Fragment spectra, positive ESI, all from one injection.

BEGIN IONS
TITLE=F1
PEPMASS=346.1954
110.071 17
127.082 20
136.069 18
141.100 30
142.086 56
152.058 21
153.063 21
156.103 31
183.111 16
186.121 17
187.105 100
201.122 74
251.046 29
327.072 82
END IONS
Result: C15H28N3O6+; most likely C15H27N3O6 as [M+H]+. No structure assigned. This scan alone may not settle the call. (p = 0.92). Elutes at 2.2 min.
Peaks: 110.071 C5H8N3+; 141.100 C7H13N2O+; 142.086 C7H12NO2+; 183.111 C9H15N2O2+; 186.121 C8H16N3O2+; 187.105 C8H15N2O3+; 201.122 C9H17N2O3+

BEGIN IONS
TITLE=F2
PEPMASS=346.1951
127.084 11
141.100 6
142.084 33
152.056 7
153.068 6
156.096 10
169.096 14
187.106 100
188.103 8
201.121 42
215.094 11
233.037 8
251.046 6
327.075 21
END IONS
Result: C15H28N3O6+; most likely C15H27N3O6 as [M+H]+. No structure assigned. This scan alone may not settle the call. (p = 0.87). Elutes at 2.3 min.
Peaks: 141.100 C7H13N2O+; 153.068 C12H9+; 169.096 C8H13N2O2+; 187.106 C8H15N2O3+; 201.121 C9H17N2O3+

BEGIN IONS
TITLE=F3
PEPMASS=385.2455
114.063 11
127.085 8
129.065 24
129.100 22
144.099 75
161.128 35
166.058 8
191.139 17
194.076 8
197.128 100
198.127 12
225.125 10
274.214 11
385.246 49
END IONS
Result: C18H33N4O5+; most likely C18H32N4O5 as [M+H]+. No structure assigned. This scan alone may not settle the call. (p = 0.71). Elutes at 2.4 min.
Peaks: 127.085 C6H11N2O+; 129.065 C5H9N2O2+; 129.100 C6H13N2O+; 161.128 C7H17N2O2+; 191.139 C8H19N2O3+; 194.076 C5H12N3O5+; 197.128 C10H17N2O2+; 198.127 C14H16N+; 225.125 C16H17O+; 274.214 C16H26N4+•; 385.246 C18H33N4O5+ (precursor)

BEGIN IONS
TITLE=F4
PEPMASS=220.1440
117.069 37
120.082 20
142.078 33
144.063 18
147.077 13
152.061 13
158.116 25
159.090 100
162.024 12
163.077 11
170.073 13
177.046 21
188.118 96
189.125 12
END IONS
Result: Ion formula probably C12H18N3O+. Elutes at 2.4 min.

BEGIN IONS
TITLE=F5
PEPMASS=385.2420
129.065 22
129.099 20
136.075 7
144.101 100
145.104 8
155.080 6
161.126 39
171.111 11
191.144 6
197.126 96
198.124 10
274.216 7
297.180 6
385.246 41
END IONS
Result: C18H33N4O5+; most likely C18H32N4O5 as [M+H]+. No structure assigned. (p = 0.78). Elutes at 2.4 min.
Peaks: 129.065 C5H9N2O2+; 136.075 C8H10NO+; 144.101 C7H14NO2+; 155.080 C7H11N2O2+; 161.126 C7H17N2O2+; 171.111 C8H15N2O2+; 197.126 C10H17N2O2+; 385.246 C18H33N4O5+ (precursor)

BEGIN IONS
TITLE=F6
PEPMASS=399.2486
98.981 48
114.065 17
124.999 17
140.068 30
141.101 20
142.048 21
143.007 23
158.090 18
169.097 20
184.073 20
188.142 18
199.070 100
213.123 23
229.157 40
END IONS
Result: By mass alone: 114.065 C4H8N3O+. Formula: undetermined. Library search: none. Elutes at 2.5 min.

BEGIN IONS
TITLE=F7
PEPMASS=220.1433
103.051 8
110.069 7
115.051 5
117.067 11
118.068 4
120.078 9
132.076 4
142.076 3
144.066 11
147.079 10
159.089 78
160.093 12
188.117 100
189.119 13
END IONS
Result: C12H18N3O+; most likely C12H17N3O as [M+H]+. No structure assigned. This scan alone may not settle the call. (p = 0.71). Elutes at 2.5 min.
Peaks: 147.079 C10H11O+ (C2H7N3 lost); 159.089 C10H11N2+ (C2H7NO lost); 188.117 C11H14N3+ (CH4O lost)

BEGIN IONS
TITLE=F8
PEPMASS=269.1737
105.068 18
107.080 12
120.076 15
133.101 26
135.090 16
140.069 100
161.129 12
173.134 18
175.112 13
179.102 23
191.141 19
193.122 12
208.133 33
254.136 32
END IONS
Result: Ion formula probably C15H25O4+. Some main peaks are unassigned, so the spectrum may be mixed. Elutes at 2.7 min.

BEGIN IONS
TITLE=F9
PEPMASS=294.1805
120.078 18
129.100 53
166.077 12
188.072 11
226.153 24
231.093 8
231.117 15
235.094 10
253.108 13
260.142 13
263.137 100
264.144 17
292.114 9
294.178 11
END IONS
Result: Neutral losses: CH5N to 263.137. Tentative formulas, best first: C15H24N3O3+ (56% of fragment height). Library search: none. Elutes at 2.8 min.

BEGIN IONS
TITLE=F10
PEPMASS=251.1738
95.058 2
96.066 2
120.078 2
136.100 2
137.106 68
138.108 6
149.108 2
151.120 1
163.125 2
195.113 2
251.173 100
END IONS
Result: By mass alone: 137.106 C8H13N2+. Tentative formulas, best first: C14H23N2O2+ (33% of fragment height). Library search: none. Elutes at 2.8 min.

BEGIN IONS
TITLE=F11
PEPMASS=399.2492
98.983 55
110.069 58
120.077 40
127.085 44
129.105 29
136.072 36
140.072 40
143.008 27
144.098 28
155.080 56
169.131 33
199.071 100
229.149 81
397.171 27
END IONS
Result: [M+H]+ of C18H39O7P; best candidate, uncertain: Tri(butoxyethyl)phosphate, CCCCOCCOP(=O)(OCCOCCCC)OCCOCCCC. Some main peaks are unassigned, so the spectrum may be mixed. Elutes at 3.0 min.

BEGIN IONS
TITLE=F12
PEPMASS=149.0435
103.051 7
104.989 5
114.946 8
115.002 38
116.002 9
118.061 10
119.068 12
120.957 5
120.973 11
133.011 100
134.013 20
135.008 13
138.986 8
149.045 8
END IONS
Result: Ion formula probably C5H9O5+. This ion alone may not settle the call. (p = 0.89). Elutes at 3.2 min.
Peaks: 115.002 C4H3O4+ (CH6O lost); 133.011 C4H5O5+ (CH4 lost); 149.045 C5H9O5+ (precursor)

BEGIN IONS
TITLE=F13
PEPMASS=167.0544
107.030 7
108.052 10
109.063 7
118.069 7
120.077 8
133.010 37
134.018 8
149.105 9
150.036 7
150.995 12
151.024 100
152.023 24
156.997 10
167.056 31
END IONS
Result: Ion formula probably C5H11O6+. This scan alone may not settle the call. Elutes at 3.2 min.

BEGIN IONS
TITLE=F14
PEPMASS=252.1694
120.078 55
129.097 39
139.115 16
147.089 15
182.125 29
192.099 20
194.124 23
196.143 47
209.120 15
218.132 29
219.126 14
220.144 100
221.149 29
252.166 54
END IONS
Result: Neutral losses: CH4O to 220.144. Formula: undetermined. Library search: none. Elutes at 3.2 min.

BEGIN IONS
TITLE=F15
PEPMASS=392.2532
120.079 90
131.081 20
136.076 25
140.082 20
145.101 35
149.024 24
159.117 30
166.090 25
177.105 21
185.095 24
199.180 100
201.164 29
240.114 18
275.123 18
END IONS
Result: Ion formula probably C21H34N3O4+. This scan alone may not settle the call. (p = 0.73). Elutes at 3.5 min.
Peaks: 120.079 C8H10N+; 131.081 C5H11N2O2+; 145.101 C11H13+; 185.095 C13H13O+; 199.180 C11H23N2O+
Candidates for C21H33N3O4 [M+H]+, with the chance of each: Phe-Leu-Leu, CC(C)CC(NC(=O)C(CC(C)C)NC(=O)C(N)Cc1ccccc1)C(=O)O: 0.15; Leu-Leu-Phe, CC(C)CC(N)C(=O)NC(CC(C)C)C(=O)NC(Cc1ccccc1)C(=O)O: 0.07; Leu-Phe-Leu, CC(C)CC(N)C(=O)NC(Cc1ccccc1)C(=O)NC(CC(C)C)C(=O)O: 0.06; Phe-Leu-Ile, CCC(C)C(NC(=O)C(CC(C)C)NC(=O)C(N)Cc1ccccc1)C(=O)O: 0.03; something else: 0.69

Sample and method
Source given for the study: animalia
Mass spectrometer: maXis
Preparation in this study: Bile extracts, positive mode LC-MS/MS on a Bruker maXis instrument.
Material: bile
Method: positive mode LC-MS/MS, maXis
Data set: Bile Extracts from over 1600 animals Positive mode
